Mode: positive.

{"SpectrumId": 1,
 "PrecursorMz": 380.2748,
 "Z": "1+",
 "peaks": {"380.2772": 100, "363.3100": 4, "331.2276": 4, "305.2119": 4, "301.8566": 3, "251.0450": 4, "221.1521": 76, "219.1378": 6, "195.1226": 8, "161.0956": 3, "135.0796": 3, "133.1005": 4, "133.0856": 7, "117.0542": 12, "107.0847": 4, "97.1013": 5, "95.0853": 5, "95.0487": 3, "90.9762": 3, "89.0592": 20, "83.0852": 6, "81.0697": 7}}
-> Fragments with one fitting formula: 133.1005 C10H13+, 117.0542 C5H9O3+, 95.0853 C7H11+, 89.0592 C4H9O2+, 83.0852 C6H11+, 81.0697 C6H9+. No formula scored well. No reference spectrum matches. Observed at 649 s.

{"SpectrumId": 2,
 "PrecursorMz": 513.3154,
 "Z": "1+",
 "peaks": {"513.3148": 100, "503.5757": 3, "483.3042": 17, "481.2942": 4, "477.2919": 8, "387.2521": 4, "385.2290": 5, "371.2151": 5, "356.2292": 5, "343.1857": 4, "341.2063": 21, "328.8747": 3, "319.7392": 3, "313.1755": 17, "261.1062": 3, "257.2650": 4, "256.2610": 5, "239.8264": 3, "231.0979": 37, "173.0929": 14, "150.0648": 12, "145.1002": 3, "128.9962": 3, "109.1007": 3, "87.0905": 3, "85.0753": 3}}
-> Neutral losses: CH2O to 483.3042. Fragments with one fitting formula: 150.0648 C7H8N3O+, 145.1002 C11H13+, 109.1007 C8H13+, 85.0753 C4H9N2+. No formula scored well. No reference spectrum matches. Observed at 664 s.

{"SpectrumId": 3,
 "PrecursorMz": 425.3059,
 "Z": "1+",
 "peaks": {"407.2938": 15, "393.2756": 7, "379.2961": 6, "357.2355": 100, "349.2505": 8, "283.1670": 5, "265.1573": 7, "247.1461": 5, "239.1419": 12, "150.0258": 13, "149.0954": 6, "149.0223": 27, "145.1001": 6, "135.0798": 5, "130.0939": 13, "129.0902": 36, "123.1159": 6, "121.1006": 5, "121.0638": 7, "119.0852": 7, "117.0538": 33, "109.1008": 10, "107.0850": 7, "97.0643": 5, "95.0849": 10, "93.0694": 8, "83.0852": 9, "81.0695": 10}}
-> Fragments with one fitting formula: 149.0954 C10H13O+, 145.1001 C11H13+, 135.0798 C9H11O+, 129.0902 C7H13O2+, 123.1159 C9H15+, 121.1006 C9H13+, 121.0638 C8H9O+, 119.0852 C9H11+, 117.0538 C5H9O3+, 109.1008 C8H13+, 107.0850 C8H11+, 97.0643 C6H9O+, 95.0849 C7H11+, 93.0694 C7H9+, 83.0852 C6H11+, 81.0695 C6H9+. No formula scored well. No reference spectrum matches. Observed at 658 s.

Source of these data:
Source given for the study: environmental samples
Mass spectrometer: Q Exactive
Extract: PPL solid-phase extraction
Bloom: 3
Setting: BEAST 2018 mesocosm experiment
Material: seawater dissolved organic matter
Study: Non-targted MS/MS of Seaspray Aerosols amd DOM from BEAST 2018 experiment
